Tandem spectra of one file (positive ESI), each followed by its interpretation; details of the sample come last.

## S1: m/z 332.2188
60.045 5 C2H6NO+
86.096 29 C5H12N+
87.055 9 C3H7N2O+
128.107 3
132.102 5 C6H14NO2+
149.060 6 C9H9O2+ (loss of C6H21N3O3)
173.129 100 C8H17N2O2+ (loss of C7H13NO3)
174.132 9
201.124 17 C9H17N2O3+ (loss of C6H13NO2)
Annotation: Tentatively Ser-Ile-Leu, CCC(C)C(NC(=O)C(N)CO)C(=O)NC(CC(C)C)C(=O)O or a related isomer (C15H29N3O5, [M+H]+). Class: Carboxylic acids and derivatives. (p = 0.51). tR 2.6 min.
Chance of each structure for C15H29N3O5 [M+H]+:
Ser-Ile-Ile, CCC(C)C(NC(=O)C(NC(=O)C(N)CO)C(C)CC)C(=O)O: 16%
Ser-Ile-Leu, CCC(C)C(NC(=O)C(N)CO)C(=O)NC(CC(C)C)C(=O)O: 10%
Ser-Leu-Leu, CC(C)CC(NC(=O)C(CC(C)C)NC(=O)C(N)CO)C(=O)O: 4%
Ser-Leu-Ile, CCC(C)C(NC(=O)C(CC(C)C)NC(=O)C(N)CO)C(=O)O: 4%
none of these: 66%

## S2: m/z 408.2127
70.065 8 C4H8N+
72.081 5 C4H10N+
84.045 7 C4H6NO+
86.096 100 C5H12N+
90.977 15
102.055 14 C4H8NO2+
109.076 6 C6H9N2+
110.852 5
120.081 15 C8H10N+
166.086 31 C9H12NO2+
176.142 6
183.812 7
197.129 12 C10H17N2O2+
215.139 47 C10H19N2O3+ (loss of C10H11NO3)
243.134 27 C11H19N2O4+ (loss of C9H11NO2)
250.927 6
267.038 6
277.118 8 C14H17N2O4+ (loss of C6H13NO2)
284.238 6
301.909 7
Annotation: Tentatively Ile-Glu-Phe, CCC(C)C(N)C(=O)NC(CCC(=O)O)C(=O)NC(Cc1ccccc1)C(=O)O or a related isomer (C20H29N3O6, [M+H]+). (p = 0.52). tR 2.8 min.
Chance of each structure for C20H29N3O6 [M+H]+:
Ile-Glu-Phe, CCC(C)C(N)C(=O)NC(CCC(=O)O)C(=O)NC(Cc1ccccc1)C(=O)O: 34%
Leu-Glu-Phe, CC(C)CC(N)C(=O)NC(CCC(=O)O)C(=O)NC(Cc1ccccc1)C(=O)O: 9%
Glu-Ile-Phe, CCC(C)C(NC(=O)C(N)CCC(=O)O)C(=O)NC(Cc1ccccc1)C(=O)O: 4%
none of these: 53%

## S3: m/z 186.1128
55.935 25
72.081 34 C4H10N+ (loss of C5H6O3)
81.070 23 C6H9+ (loss of C3H7NO3)
83.086 14 C6H11+ (loss of C3H5NO3)
84.960 37
93.070 16 C7H9+ (loss of C2H7NO3)
100.112 14 C6H14N+ (loss of C3H2O3)
105.935 17
109.065 42 C7H9O+ (loss of C2H7NO2)
111.080 27 C7H11O+ (loss of C2H5NO2)
116.952 25
117.959 19
119.975 18
122.096 15 C8H12N+ (loss of CH2O2 + H2O)
123.117 23
125.096 16 C8H13O+ (loss of CH3NO2)
128.951 32
135.945 16
140.107 100 C8H14NO+ (loss of CH2O2)
140.144 43
163.940 33
186.113 67 C9H16NO3+ (precursor)
Annotation: Ion formula probably C9H16NO3+. (p = 0.60). tR 2.6 min.

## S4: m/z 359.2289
70.065 11 C4H8N+
72.081 4
86.096 100 C5H12N+
87.100 4
91.890 3
91.892 6
120.081 3
132.102 5 C6H14NO2+
141.102 8 C7H13N2O+
143.118 14 C7H15N2O+
155.118 14 C8H15N2O+
157.133 5 C8H17N2O+
163.075 4 C10H11O2+ (loss of C6H20N4O3)
171.113 3
183.113 11 C9H15N2O2+ (loss of C7H16N2O3)
185.128 4
189.124 9 C8H17N2O3+ (loss of C8H14N2O2)
199.180 3
200.139 72 C9H18N3O2+ (loss of C7H13NO3)
201.124 4 C9H17N2O3+ (loss of C7H14N2O2)
228.134 12 C10H18N3O3+ (loss of C6H13NO2)
333.701 3
Annotation: Tentatively Asn-Leu-Ile, CCC(C)C(NC(=O)C(CC(C)C)NC(=O)C(N)CC(N)=O)C(=O)O or a related isomer (C16H30N4O5, [M+H]+). Class: Polypeptides. (p = 0.52). tR 2.5 min.

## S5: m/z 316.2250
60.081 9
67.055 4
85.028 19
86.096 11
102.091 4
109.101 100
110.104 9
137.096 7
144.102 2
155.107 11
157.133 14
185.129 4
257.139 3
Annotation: Small ions: 155.107 C9H15O2+, 137.096 C9H13O+, 109.101 C8H13+, 86.096 C5H12N+, 85.028 C4H5O2+, 60.081 C3H10N+. tR 2.5 min.

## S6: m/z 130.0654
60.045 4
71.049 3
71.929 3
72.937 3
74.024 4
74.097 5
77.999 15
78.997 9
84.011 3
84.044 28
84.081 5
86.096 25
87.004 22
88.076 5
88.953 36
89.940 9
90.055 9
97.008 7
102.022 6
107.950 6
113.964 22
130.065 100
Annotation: Ion formula probably C9H8N+. May be an in-source fragment. Much of the strong signal is not assigned to this ion. tR 2.6 min.

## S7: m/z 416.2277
70.065 7 C4H8N+
72.081 10 C4H10N+
81.070 12 C6H9+
84.081 22 C5H10N+
86.096 41 C5H12N+
91.892 8
99.044 8 C5H7O2+
102.091 13 C5H12NO+
115.039 11 C5H7O3+
120.081 6 C8H10N+
123.117 58 C9H15+
145.050 17 C6H9O4+
159.065 32 C7H11O4+
159.113 5
176.092 5 C7H14NO4+
202.108 80 C9H16NO4+
203.111 8
216.123 100 C10H18NO4+
217.127 11
228.124 5 C11H18NO4+ (loss of C9H16O4)
242.139 4 C12H20NO4+ (loss of C8H14O4)
416.227 43 C20H34NO8+ (precursor)
Annotation: C20H34NO8+; most likely C20H33NO8 as [M+H]+. No structure assigned. A better scan would help confirm this. (p = 0.89). tR 2.5 min.

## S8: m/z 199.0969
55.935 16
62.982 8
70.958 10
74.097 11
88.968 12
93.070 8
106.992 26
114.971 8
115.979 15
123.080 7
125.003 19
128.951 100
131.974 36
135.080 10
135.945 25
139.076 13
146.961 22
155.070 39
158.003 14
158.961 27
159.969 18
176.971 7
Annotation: C10H15O4+; most likely C10H14O4 as [M+H]+. No structure assigned. Much of the strong signal is not assigned to this ion. tR 2.5 min.

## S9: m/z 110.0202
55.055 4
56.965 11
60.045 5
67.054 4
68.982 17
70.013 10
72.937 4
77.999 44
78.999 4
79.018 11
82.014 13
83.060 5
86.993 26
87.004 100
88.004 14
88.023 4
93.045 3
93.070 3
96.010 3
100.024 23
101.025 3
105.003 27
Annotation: Likely magnesium adduct ion: MgC2H4N3O+. (p = 0.65). tR 2.6 min.

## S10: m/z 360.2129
70.065 17 C4H8N+
85.040 5 C3H5N2O+
86.096 100 C5H12N+
116.070 5 C5H10NO2+
132.081 9 C9H10N+
132.102 9 C6H14NO2+
141.102 11 C7H13N2O+
155.043 7
155.118 7 C8H15N2O+
156.102 8 C8H14NO2+
163.075 5 C10H11O2+ (loss of C6H19N3O4)
183.113 13 C9H15N2O2+ (loss of C7H15NO4)
187.087 7 C11H11N2O+ (loss of C5H19NO5)
200.140 21 C9H18N3O2+ (loss of C7H12O4)
201.124 83 C9H17N2O3+ (loss of C7H13NO3)
202.127 11
216.113 9
228.134 6 C10H18N3O3+ (loss of C6H12O3)
229.118 25 C10H17N2O4+ (loss of C6H13NO2)
244.107 7 C13H14N3O2+ (loss of C3H16O4)
247.129 7 C10H19N2O5+ (loss of C6H11NO)
263.139 5 C14H19N2O3+ (loss of C2H11NO3)
Annotation: Tentatively Leu-Asp-Ile, CCC(C)C(NC(=O)C(CC(=O)O)NC(=O)C(N)CC(C)C)C(=O)O or a related isomer (C16H29N3O6, [M+H]+). (p = 0.51). tR 2.6 min.
Chance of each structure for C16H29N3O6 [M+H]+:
Ile-Asp-Ile, CCC(C)C(N)C(=O)NC(CC(=O)O)C(=O)NC(C(=O)O)C(C)CC: 13%
Leu-Asp-Ile, CCC(C)C(NC(=O)C(CC(=O)O)NC(=O)C(N)CC(C)C)C(=O)O: 8%
Ile-Asp-Leu, CCC(C)C(N)C(=O)NC(CC(=O)O)C(=O)NC(CC(C)C)C(=O)O: 6%
Leu-Asp-Leu, CC(C)CC(N)C(=O)NC(CC(=O)O)C(=O)NC(CC(C)C)C(=O)O: 6%
none of these: 67%

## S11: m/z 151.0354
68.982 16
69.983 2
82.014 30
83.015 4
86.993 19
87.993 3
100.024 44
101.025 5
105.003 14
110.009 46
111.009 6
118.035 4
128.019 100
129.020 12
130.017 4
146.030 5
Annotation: Likely magnesium adduct ion: MgC5H7N2O2+. (p = 0.79). tR 2.7 min.

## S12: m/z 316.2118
60.081 4 C3H10N+
69.070 4
70.065 4
85.028 10 C4H5O2+
86.096 100 C5H12N+
87.100 4
109.101 54 C8H13+
110.105 7
120.081 5 C8H10N+ (loss of C8H20O5)
132.102 15 C6H14NO2+ (loss of C10H16O3)
135.938 4
138.849 4
155.107 8 C9H15O2+ (loss of C7H15NO3)
157.133 71
158.137 6
185.129 28
186.133 4
203.139 8
205.824 4
248.086 6
299.741 4
316.211 27 C16H30NO5+ (precursor)
Annotation: A weak lead: CAR 9:1;O, C16H29NO5, [M+H]+. A better scan would help confirm this. (p = 0.64). tR 2.6 min.

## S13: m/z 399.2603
70.065 96 C4H8N+
71.086 5 C5H11+
72.081 11 C4H10N+
86.096 30 C5H12N+
91.129 4
116.071 9 C5H10NO2+
116.107 5 C6H14NO+
123.117 5 C9H15+
143.118 22 C7H15N2O+
229.154 100 C11H21N2O3+ (loss of C8H14N2O2)
230.158 14
261.221 4
284.139 7
288.988 5
308.993 5
Annotation: Tentatively CCC(C)C(NC(=O)C1CCCN1C(=O)C(NC(=O)C(C)N)C(C)C)C(=O)O or a related isomer (C19H34N4O5, [M+H]+). (p = 0.52). tR 2.7 min.
Chance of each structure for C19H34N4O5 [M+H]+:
CCC(C)C(NC(=O)C1CCCN1C(=O)C(NC(=O)C(C)N)C(C)C)C(=O)O: 36%
CC(C)CC(NC(=O)C1CCCN1C(=O)C(NC(=O)C(C)N)C(C)C)C(=O)O (in silico): 3%
none of these: 61%

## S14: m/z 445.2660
60.045 5 C2H6NO+
72.081 50 C4H10N+
86.096 100 C5H12N+
89.060 11 C4H9O2+
102.091 23 C5H12NO+
103.039 15 C4H7O3+
132.102 5 C6H14NO2+
133.086 6 C6H13O3+
155.118 10 C8H15N2O+
171.149 27 C9H19N2O+
173.128 11 C8H17N2O2+
174.087 4 C6H12N3O3+
184.072 12 C7H10N3O3+
199.144 8 C10H19N2O2+
201.124 6 C9H17N2O3+
202.082 12 C7H12N3O4+
245.186 5 C12H25N2O3+
247.129 8 C10H19N2O5+ (loss of C10H18N2O2)
269.160 20
287.171 11 C12H23N4O4+ (loss of C8H14O3)
297.155 11 C13H21N4O4+ (loss of C7H16O3)
315.165 8
Annotation: C20H37N4O7+; most likely C20H36N4O7 as [M+H]+. No structure assigned. (p = 0.70). tR 2.5 min.

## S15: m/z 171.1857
72.045 4
72.081 10 C4H10N+ (loss of C6H13N)
83.086 4
84.960 4
86.097 3
88.953 21
89.071 6
89.940 3
100.112 100 C6H14N+ (loss of C4H9N)
101.115 7
107.086 4
109.101 5
111.081 8
113.107 5 C6H13N2+ (loss of C4H10)
125.096 5
128.143 7 C8H18N+ (loss of C2H5N)
130.017 4
130.967 15
142.147 19
143.150 3
148.977 12
171.185 7 C10H23N2+ (precursor)
Annotation: C10H23N2+; most likely C10H22N2 as [M+H]+. No structure assigned. (p = 0.86). tR 2.7 min.

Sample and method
Source: Mus sp.
Mass spectrometer: Q Exactive
Material: small intestine lumen contents
Dataset: Mice GI lumen contents
